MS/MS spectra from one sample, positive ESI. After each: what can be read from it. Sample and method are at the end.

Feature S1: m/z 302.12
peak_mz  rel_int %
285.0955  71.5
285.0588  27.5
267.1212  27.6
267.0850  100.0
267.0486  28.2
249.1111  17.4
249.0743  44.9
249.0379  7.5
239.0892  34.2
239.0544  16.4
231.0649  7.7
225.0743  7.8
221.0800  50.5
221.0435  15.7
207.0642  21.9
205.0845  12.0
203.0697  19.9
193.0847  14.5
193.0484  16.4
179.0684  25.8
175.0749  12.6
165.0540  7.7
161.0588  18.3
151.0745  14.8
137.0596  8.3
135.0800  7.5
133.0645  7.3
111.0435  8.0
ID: By mass alone: 137.0596 C8H9O2+, 135.0800 C9H11O+, 111.0435 C6H7O2+. Observed at 2.0 min.

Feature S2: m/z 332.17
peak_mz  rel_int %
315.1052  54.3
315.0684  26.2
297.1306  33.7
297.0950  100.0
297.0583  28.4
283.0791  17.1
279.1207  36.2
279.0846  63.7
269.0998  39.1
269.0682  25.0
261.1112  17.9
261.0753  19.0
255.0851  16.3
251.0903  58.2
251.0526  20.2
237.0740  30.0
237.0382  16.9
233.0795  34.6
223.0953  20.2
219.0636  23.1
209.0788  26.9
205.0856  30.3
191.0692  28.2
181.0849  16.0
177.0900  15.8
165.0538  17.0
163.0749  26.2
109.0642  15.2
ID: By mass alone: 109.0642 C7H9O+. Observed at 2.5 min.

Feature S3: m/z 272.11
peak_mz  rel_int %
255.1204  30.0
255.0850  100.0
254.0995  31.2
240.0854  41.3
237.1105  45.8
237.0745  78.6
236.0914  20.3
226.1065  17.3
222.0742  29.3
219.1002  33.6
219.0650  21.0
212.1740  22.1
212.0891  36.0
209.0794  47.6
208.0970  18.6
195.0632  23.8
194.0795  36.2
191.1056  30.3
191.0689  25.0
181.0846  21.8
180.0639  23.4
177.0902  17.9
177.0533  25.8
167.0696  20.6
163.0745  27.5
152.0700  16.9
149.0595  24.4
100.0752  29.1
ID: By mass alone: 100.0752 C5H10NO+. Observed at 2.6 min.

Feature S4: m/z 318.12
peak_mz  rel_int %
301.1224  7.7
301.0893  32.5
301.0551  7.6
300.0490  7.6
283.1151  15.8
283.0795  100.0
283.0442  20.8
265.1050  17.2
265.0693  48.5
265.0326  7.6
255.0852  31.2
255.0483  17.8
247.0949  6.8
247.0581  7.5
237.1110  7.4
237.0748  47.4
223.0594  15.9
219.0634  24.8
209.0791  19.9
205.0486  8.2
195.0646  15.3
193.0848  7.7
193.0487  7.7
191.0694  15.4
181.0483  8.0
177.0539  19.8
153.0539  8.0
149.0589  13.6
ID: By mass alone: 153.0539 C8H9O3+. Observed at 1.5 min.

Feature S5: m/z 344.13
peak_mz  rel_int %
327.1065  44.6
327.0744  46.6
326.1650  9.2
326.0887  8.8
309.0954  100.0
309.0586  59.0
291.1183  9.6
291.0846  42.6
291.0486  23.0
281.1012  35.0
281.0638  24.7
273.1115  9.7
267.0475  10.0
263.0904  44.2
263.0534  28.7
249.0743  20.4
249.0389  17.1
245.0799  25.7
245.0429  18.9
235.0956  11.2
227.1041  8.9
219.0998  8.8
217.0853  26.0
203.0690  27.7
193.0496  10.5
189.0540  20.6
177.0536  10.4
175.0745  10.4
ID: No annotation. Observed at 1.9 min.

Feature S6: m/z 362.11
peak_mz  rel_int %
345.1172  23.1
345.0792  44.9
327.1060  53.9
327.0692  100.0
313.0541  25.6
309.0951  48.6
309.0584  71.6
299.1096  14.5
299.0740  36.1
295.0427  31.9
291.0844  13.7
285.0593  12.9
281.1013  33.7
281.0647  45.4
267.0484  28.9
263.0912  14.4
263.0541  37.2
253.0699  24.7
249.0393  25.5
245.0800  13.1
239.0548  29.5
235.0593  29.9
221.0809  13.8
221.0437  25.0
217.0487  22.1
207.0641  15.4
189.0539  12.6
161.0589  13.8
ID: Reads as metal adduct ion. Confidence 0.68. Observed at 1.6 min.

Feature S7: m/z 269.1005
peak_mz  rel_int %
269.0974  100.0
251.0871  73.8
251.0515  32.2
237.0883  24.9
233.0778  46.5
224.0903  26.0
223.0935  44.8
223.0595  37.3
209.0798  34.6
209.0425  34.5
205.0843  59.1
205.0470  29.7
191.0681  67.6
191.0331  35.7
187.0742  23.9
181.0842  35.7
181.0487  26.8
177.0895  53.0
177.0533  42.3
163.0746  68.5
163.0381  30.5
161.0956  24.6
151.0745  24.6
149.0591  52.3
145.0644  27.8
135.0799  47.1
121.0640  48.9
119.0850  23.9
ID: By mass alone: 135.0799 C9H11O+, 121.0640 C8H9O+, 119.0850 C9H11+. Observed at 2.7 min.

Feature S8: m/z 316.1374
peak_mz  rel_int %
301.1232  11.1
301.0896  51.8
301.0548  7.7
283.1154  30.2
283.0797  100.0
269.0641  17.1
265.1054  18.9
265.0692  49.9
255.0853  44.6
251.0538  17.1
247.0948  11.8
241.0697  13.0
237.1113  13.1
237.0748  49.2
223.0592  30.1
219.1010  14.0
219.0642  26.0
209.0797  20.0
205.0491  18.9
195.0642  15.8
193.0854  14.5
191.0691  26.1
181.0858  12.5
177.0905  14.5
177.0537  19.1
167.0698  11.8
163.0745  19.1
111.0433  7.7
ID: Probably not a sample metabolite as such: calcium adduct ion, CaC8H26N3O7+. Confidence 0.64. Observed at 1.9 min.

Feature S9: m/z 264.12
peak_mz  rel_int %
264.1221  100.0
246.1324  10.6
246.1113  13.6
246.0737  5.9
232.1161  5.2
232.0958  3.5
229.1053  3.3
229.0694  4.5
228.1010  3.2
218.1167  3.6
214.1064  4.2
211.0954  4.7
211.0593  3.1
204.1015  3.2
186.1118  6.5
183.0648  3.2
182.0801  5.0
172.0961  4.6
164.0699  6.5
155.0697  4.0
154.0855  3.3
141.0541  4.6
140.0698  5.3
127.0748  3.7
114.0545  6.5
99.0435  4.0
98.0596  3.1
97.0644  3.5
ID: By mass alone: 172.0961 C8H14NO3+, 155.0697 C8H11O3+, 154.0855 C8H12NO2+, 141.0541 C7H9O3+, 140.0698 C7H10NO2+, 127.0748 C7H11O2+, 114.0545 C5H8NO2+, 99.0435 C5H7O2+, 98.0596 C5H8NO+, 97.0644 C6H9O+. Observed at 2.0 min.

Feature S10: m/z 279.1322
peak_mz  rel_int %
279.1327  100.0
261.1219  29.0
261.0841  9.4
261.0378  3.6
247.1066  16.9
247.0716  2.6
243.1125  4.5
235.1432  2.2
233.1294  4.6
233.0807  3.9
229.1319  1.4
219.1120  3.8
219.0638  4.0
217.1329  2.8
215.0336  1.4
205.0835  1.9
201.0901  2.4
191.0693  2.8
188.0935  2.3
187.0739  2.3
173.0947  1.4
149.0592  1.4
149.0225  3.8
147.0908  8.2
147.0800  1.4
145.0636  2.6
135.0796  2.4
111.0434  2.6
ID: Probably not a sample metabolite as such: calcium adduct ion, CaC8H23N4O4+. Confidence 0.57. Observed at 2.6 min.

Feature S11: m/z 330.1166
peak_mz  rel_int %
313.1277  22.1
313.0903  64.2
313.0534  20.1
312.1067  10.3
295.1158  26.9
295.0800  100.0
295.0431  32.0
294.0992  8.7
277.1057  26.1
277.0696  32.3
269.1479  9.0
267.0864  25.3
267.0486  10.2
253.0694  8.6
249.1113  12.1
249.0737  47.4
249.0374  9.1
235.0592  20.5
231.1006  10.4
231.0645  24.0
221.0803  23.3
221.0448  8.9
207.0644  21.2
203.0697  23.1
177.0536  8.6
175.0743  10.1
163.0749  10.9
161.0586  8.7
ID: No annotation. Observed at 1.7 min.

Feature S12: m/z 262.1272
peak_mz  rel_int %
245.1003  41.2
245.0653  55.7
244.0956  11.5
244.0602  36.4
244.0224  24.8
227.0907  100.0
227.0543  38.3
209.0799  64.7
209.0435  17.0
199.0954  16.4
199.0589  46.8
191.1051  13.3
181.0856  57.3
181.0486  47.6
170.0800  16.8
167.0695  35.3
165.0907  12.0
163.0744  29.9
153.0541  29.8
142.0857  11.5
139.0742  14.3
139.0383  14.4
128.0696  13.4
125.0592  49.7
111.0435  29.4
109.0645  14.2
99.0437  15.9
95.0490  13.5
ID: By mass alone: 170.0800 C8H12NO3+, 142.0857 C7H12NO2+, 128.0696 C6H10NO2+, 125.0592 C7H9O2+, 111.0435 C6H7O2+, 109.0645 C7H9O+, 99.0437 C5H7O2+, 95.0490 C6H7O+. Observed at 1.7 min.

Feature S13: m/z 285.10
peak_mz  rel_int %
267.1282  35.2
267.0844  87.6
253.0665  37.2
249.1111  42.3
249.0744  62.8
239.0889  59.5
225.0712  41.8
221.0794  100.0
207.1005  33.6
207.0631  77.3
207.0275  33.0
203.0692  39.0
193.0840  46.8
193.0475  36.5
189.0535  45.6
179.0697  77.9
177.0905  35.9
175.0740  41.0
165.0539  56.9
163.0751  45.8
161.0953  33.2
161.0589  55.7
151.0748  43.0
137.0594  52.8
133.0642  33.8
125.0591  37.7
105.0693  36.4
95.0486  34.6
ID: By mass alone: 151.0748 C9H11O2+, 137.0594 C8H9O2+, 125.0591 C7H9O2+, 105.0693 C8H9+, 95.0486 C6H7O+. Observed at 2.6 min.

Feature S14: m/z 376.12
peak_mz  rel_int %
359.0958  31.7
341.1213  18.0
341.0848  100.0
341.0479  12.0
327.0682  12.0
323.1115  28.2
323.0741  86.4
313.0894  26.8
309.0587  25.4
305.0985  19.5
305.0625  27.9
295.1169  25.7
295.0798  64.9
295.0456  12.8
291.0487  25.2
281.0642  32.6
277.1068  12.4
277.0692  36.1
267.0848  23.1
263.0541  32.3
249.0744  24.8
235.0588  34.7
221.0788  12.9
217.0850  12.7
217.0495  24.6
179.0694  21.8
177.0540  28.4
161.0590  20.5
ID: Not annotated. Observed at 2.0 min.

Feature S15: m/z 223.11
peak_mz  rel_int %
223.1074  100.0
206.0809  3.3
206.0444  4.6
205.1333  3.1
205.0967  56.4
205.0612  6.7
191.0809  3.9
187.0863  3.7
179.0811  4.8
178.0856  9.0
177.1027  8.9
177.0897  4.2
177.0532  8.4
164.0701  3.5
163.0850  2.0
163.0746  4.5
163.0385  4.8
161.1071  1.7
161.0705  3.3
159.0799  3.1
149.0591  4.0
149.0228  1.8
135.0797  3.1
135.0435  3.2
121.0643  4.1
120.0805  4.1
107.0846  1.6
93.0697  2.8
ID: By mass alone: 135.0797 C9H11O+, 121.0643 C8H9O+. Observed at 1.9 min.

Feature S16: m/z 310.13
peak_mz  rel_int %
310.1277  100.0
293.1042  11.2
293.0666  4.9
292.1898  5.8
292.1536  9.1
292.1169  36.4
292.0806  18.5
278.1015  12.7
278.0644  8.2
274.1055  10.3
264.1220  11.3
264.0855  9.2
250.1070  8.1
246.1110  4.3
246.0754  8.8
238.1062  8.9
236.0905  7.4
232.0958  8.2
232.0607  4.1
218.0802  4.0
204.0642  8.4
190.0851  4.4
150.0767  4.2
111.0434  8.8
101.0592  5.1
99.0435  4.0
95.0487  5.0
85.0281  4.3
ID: By mass alone: 150.0767 C6H8N5+, 111.0434 C6H7O2+, 101.0592 C5H9O2+, 99.0435 C5H7O2+, 95.0487 C6H7O+, 85.0281 C4H5O2+. Observed at 2.5 min.

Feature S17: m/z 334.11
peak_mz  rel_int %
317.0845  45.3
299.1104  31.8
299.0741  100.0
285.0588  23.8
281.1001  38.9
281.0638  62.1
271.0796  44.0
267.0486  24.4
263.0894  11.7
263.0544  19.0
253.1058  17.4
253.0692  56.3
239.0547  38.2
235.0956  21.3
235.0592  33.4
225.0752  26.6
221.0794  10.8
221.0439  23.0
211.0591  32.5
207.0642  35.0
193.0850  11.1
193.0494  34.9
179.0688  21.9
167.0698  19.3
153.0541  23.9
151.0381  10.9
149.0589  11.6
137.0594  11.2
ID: By mass alone: 167.0698 C9H11O3+, 153.0541 C8H9O3+, 137.0594 C8H9O2+. Observed at 1.8 min.

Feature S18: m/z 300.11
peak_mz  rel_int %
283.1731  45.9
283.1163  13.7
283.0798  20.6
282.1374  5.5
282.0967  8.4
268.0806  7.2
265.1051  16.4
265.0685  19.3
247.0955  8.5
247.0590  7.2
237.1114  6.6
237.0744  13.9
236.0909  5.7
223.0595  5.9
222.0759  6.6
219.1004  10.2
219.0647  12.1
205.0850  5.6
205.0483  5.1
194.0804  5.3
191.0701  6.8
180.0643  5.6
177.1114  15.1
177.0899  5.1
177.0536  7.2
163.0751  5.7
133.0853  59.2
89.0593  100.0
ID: By mass alone: 133.0853 C6H13O3+, 89.0593 C4H9O2+. Observed at 2.2 min.

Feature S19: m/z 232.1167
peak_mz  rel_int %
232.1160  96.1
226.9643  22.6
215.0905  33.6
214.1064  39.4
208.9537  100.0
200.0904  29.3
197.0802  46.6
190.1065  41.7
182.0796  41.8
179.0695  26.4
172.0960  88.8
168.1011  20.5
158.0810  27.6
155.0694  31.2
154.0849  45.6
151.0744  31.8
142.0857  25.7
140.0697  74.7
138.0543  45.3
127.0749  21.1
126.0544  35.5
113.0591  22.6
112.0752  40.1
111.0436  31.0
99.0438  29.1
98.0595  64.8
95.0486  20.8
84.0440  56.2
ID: By mass alone: 172.0960 C8H14NO3+, 158.0810 C7H12NO3+, 155.0694 C8H11O3+, 142.0857 C7H12NO2+, 140.0697 C7H10NO2+, 127.0749 C7H11O2+, 126.0544 C6H8NO2+, 113.0591 C6H9O2+, 112.0752 C6H10NO+, 111.0436 C6H7O2+, 99.0438 C5H7O2+, 98.0595 C5H8NO+, 95.0486 C6H7O+, 84.0440 C4H6NO+. Observed at 1.4 min.

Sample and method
Source given for the study: environmental samples
MS platform: Q Exactive
Sample metadata: method: C18 reverse phase, positive mode, Q Exactive; material: soil dissolved organic matter; extract: solid phase extraction (PPL), methanol
Title: Soil DOM
Keywords: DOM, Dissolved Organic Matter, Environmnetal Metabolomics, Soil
